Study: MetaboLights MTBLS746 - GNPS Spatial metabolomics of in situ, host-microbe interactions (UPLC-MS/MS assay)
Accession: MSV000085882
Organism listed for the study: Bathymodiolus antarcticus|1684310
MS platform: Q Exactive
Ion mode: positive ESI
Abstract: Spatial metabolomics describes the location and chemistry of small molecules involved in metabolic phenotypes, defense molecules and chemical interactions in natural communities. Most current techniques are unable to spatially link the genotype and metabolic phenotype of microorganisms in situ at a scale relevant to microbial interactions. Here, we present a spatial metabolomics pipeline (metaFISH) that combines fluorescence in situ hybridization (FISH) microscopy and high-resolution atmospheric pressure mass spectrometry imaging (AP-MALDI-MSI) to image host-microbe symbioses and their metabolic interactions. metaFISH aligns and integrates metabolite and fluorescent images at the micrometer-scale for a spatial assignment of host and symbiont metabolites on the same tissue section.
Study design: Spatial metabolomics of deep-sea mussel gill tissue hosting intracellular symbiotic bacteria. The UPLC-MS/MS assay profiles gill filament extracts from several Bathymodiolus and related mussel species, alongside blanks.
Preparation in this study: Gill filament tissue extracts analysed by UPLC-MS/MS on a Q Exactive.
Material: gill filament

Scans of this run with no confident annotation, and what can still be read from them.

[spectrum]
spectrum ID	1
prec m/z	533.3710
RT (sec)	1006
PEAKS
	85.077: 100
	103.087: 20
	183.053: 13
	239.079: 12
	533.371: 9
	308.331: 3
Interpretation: Tentative composition C27H54N2O6P+. This ion alone may not settle the call. Confidence 0.64.
Fragment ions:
85.077: C4H9N2+
103.087: C4H11N2O+
183.053: C4H12N2O4P+
239.079: C7H16N2O5P+
533.371: C27H54N2O6P+ precursor

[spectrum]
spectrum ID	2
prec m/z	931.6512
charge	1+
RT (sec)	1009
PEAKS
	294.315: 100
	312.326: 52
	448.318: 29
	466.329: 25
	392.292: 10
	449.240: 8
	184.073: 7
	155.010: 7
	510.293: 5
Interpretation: Tentative composition C46H97N2O12P2+.

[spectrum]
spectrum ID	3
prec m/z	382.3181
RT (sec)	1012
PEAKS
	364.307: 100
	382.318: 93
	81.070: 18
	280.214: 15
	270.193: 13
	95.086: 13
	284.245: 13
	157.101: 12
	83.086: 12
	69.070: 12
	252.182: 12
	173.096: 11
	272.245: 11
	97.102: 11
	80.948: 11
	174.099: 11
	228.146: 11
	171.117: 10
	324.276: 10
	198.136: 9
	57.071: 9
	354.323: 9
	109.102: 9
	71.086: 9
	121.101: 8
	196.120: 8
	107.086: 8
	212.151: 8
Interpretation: Low-mass fragments fit 157.101 C12H13+, 109.102 C8H13+, 107.086 C8H11+, 97.102 C7H13+, 95.086 C7H11+, 83.086 C6H11+, 81.070 C6H9+, 71.086 C5H11+, 69.070 C5H9+. No confident formula. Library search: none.

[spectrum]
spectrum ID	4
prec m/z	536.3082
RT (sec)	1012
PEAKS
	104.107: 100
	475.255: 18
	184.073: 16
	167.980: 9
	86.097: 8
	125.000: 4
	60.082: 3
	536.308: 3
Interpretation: Low-mass fragments fit 104.107 C5H14NO+, 86.097 C5H12N+. Often a marker: 104.107 (choline); isomers are possible. No confident formula. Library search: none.

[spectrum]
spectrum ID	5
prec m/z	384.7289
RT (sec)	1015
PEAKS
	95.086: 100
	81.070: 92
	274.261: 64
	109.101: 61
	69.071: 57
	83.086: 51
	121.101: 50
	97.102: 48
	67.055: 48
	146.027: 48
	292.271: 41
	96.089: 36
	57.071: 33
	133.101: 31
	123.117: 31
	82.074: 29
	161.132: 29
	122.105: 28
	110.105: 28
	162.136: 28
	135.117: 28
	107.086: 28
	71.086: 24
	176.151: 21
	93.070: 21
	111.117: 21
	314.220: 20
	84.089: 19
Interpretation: Low-mass fragments fit 161.132 C12H17+, 135.117 C10H15+, 133.101 C10H13+, 123.117 C9H15+, 111.117 C8H15+, 109.101 C8H13+, 107.086 C8H11+, 97.102 C7H13+, 95.086 C7H11+, 93.070 C7H9+, 83.086 C6H11+, 81.070 C6H9+, 71.086 C5H11+, 69.071 C5H9+. No confident formula. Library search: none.

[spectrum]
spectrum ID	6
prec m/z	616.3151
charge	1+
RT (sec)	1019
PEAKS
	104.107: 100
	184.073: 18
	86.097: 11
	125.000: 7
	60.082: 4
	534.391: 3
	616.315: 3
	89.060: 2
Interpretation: Low-mass fragments fit 104.107 C5H14NO+, 86.097 C5H12N+. Often a marker: 104.107 (choline); isomers are possible. Tentative formulas, best first: C24H51NNaO15+ (79% of fragment height). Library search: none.

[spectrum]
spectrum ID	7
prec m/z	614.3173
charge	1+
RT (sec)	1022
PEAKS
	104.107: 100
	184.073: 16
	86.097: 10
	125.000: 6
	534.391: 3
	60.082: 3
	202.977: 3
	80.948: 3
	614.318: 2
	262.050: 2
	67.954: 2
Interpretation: Low-mass fragments fit 104.107 C5H14NO+, 86.097 C5H12N+. Often a marker: 104.107 (choline); isomers are possible. No confident formula. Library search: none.

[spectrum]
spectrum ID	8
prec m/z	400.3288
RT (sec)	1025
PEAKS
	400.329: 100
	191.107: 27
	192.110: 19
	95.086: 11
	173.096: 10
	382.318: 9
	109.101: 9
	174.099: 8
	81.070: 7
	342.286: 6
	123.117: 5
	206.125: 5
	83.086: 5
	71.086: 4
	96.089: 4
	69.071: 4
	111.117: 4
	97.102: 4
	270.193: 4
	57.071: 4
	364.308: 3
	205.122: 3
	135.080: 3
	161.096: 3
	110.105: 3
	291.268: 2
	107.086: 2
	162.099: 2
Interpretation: Low-mass fragments fit 135.080 C9H11O+, 123.117 C9H15+, 111.117 C8H15+, 109.101 C8H13+, 107.086 C8H11+, 97.102 C7H13+, 95.086 C7H11+, 83.086 C6H11+, 81.070 C6H9+, 71.086 C5H11+, 69.071 C5H9+. No confident formula. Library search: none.

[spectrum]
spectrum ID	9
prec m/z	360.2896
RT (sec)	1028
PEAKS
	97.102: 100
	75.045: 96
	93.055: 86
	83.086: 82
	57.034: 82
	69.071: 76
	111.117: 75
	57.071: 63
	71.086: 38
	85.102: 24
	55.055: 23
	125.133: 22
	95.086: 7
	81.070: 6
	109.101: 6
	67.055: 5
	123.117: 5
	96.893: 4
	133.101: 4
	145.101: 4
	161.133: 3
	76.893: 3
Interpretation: Tentative composition C23H38NO2+. Confidence 0.79.
Fragment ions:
55.055: C4H7+
57.034: C3H5O+
57.071: C4H9+
67.055: C5H7+
69.071: C5H9+
71.086: C5H11+
75.045: C3H7O2+
81.070: C6H9+
83.086: C6H11+
85.102: C6H13+
95.086: C7H11+
97.102: C7H13+
109.101: C8H13+
111.117: C8H15+
123.117: C9H15+
125.133: C9H17+

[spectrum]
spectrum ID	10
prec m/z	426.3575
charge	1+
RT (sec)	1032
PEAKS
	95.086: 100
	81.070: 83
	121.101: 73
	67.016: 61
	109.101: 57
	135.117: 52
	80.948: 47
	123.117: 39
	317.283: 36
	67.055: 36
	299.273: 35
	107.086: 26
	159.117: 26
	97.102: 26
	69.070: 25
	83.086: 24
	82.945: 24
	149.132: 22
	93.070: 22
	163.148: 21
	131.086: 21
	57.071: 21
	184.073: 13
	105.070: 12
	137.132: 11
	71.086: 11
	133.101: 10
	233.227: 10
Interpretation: A weak lead: MG 22:3, C25H44O4, [M+NH4]+. Confidence 0.83.
Fragment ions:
57.071: C4H9+
67.055: C5H7+
69.070: C5H9+
71.086: C5H11+
81.070: C6H9+
83.086: C6H11+
93.070: C7H9+
95.086: C7H11+
97.102: C7H13+
105.070: C8H9+
107.086: C8H11+
109.101: C8H13+
123.117: C9H15+
131.086: C10H11+
133.101: C10H13+
135.117: C10H15+
137.132: C10H17+
149.132: C11H17+
159.117: C12H15+
163.148: C12H19+
184.073: C9H12O4+•
233.227: C17H29+

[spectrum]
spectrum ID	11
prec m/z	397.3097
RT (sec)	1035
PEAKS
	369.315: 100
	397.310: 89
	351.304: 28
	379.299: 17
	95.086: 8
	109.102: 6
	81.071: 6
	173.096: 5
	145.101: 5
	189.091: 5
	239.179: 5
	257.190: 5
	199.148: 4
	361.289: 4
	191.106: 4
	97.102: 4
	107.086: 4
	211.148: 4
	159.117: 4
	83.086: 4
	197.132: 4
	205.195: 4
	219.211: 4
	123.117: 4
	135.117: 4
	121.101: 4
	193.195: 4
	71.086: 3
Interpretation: Composition C27H41O2+; not identified further.

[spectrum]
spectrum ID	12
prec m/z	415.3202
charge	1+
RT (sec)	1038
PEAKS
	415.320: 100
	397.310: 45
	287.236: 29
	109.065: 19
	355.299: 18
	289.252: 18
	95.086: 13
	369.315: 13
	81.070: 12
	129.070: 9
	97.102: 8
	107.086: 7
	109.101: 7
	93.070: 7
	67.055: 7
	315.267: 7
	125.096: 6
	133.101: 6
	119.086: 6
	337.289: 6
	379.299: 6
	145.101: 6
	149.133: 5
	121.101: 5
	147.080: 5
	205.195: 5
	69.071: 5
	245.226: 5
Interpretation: Composition C27H43O3+; not identified further. Confidence 0.96.
Fragment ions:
67.055: C5H7+
69.071: C5H9+
81.070: C6H9+
93.070: C7H9+
95.086: C7H11+
97.102: C7H13+
107.086: C8H11+
109.065: C7H9O+
109.101: C8H13+
119.086: C9H11+
125.096: C8H13O+
129.070: C10H9+
133.101: C10H13+
145.101: C11H13+
147.080: C10H11O+
149.133: C11H17+
205.195: C15H25+
245.226: C18H29+
379.299: C27H39O+ loss of 2 H2O
415.320: C27H43O3+ precursor

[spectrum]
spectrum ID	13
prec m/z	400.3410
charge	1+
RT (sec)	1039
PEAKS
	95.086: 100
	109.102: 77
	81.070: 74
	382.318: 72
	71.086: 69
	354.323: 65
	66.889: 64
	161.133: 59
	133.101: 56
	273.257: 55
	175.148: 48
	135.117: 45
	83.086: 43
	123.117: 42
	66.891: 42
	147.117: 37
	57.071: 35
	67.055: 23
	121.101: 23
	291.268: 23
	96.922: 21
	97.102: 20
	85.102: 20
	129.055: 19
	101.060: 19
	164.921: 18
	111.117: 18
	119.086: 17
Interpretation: A weak lead: MG 20:2, C23H42O4, [M+NH4]+. Confidence 0.87.
Fragment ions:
57.071: C4H9+
67.055: C5H7+
71.086: C5H11+
81.070: C6H9+
83.086: C6H11+
85.102: C6H13+
95.086: C7H11+
97.102: C7H13+
101.060: C5H9O2+
109.102: C8H13+
111.117: C8H15+
119.086: C9H11+
123.117: C9H15+
129.055: C6H9O3+
133.101: C10H13+
135.117: C10H15+
147.117: C11H15+
161.133: C12H17+
175.148: C13H19+
291.268: C20H35O+

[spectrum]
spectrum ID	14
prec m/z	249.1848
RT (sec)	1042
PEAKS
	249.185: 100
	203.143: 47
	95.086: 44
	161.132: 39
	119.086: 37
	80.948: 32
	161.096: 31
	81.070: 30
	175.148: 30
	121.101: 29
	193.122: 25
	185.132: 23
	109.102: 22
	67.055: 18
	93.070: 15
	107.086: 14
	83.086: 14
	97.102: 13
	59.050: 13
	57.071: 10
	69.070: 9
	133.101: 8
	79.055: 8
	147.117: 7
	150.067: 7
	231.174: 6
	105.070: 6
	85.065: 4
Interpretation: Ion C16H25O2+, likely [M+H]+ of C16H24O2; structure open. Confidence 0.76.
Fragment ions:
57.071: C4H9+
59.050: C3H7O+
67.055: C5H7+
69.070: C5H9+
79.055: C6H7+
81.070: C6H9+
83.086: C6H11+
85.065: C5H9O+
93.070: C7H9+
95.086: C7H11+
97.102: C7H13+
105.070: C8H9+
107.086: C8H11+
109.102: C8H13+
119.086: C9H11+
133.101: C10H13+
147.117: C11H15+
150.067: C9H10O2+•
161.096: C11H13O+ loss of C5H12O
161.132: C12H17+ loss of C4H8O2
175.148: C13H19+ loss of C3H6O2
185.132: C14H17+ loss of C2H8O2
193.122: C12H17O2+ loss of C4H8
203.143: C14H19O+ loss of C2H6O
231.174: C16H23O+ loss of H2O
249.185: C16H25O2+ precursor

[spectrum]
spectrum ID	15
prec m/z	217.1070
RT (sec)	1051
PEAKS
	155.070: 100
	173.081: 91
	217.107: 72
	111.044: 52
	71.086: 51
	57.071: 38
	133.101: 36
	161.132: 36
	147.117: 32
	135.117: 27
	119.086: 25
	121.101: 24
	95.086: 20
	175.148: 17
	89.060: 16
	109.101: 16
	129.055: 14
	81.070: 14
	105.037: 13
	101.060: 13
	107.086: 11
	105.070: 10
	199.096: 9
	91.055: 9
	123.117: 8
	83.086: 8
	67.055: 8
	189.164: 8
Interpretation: Tentative composition C10H17O5+. Confidence 0.59.
Fragment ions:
57.071: C4H9+
67.055: C5H7+
71.086: C5H11+
81.070: C6H9+
83.086: C6H11+
89.060: C4H9O2+
91.055: C7H7+
95.086: C7H11+
101.060: C5H9O2+
105.070: C8H9+
107.086: C8H11+
109.101: C8H13+
111.044: C6H7O2+
119.086: C9H11+ loss of CH6O5
129.055: C6H9O3+ loss of C4H8O2
155.070: C8H11O3+ loss of C2H6O2
173.081: C8H13O4+ loss of C2H4O
199.096: C10H15O4+ loss of H2O
217.107: C10H17O5+ precursor

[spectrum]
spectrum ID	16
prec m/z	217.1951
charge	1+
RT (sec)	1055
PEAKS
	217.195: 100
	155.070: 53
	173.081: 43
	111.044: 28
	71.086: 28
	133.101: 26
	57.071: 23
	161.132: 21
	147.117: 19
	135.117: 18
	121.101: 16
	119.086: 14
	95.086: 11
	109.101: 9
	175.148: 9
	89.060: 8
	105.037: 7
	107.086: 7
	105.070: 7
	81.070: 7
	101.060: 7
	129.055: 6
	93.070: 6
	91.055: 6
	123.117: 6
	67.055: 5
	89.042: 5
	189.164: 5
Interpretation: Tentative composition C16H25+. Confidence 0.81.
Fragment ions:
57.071: C4H9+
67.055: C5H7+
71.086: C5H11+
81.070: C6H9+
91.055: C7H7+
93.070: C7H9+
95.086: C7H11+
105.070: C8H9+
107.086: C8H11+
109.101: C8H13+
119.086: C9H11+ loss of C7H14
123.117: C9H15+ loss of C7H10
133.101: C10H13+ loss of C6H12
135.117: C10H15+ loss of C6H10
147.117: C11H15+ loss of C5H10
161.132: C12H17+ loss of C4H8
175.148: C13H19+ loss of C3H6
189.164: C14H21+ loss of C2H4
217.195: C16H25+ precursor

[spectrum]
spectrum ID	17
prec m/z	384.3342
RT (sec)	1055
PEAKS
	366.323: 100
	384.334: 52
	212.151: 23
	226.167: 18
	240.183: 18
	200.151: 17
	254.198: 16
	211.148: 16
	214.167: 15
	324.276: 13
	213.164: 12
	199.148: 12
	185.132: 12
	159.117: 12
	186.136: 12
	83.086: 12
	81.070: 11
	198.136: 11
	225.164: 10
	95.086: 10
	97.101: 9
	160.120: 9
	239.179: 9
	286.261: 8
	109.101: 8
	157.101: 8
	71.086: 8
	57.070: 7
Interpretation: Tentative composition C27H43O+. The selected precursor is its M+1 isotope peak.

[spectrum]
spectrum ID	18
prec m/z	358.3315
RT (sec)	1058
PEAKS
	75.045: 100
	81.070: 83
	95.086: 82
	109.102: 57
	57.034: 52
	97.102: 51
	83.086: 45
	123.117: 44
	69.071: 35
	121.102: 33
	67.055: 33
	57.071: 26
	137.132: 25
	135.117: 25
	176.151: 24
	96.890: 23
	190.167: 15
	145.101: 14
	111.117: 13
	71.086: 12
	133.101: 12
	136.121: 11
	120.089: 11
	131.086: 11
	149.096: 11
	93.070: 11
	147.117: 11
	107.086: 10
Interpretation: Ion C21H44NO3+, likely [M+NH4]+ of C21H40O3; structure open. Confidence 0.82.
Fragment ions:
57.034: C3H5O+
57.071: C4H9+
67.055: C5H7+
69.071: C5H9+
71.086: C5H11+
75.045: C3H7O2+
81.070: C6H9+
83.086: C6H11+
93.070: C7H9+
95.086: C7H11+
97.102: C7H13+
107.086: C8H11+
109.102: C8H13+
111.117: C8H15+
123.117: C9H15+
131.086: C10H11+
133.101: C10H13+
135.117: C10H15+
137.132: C10H17+
145.101: C11H13+
147.117: C11H15+
149.096: C10H13O+

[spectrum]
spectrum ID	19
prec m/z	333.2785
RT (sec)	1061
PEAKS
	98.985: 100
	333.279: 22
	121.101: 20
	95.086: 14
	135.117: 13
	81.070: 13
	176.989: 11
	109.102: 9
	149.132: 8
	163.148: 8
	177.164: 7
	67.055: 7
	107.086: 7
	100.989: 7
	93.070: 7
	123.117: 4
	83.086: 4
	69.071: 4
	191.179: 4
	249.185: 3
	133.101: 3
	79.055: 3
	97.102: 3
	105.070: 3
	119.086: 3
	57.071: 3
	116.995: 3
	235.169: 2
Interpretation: Composition C22H37O2+; not identified further. Much of the strong signal is not assigned to this ion.
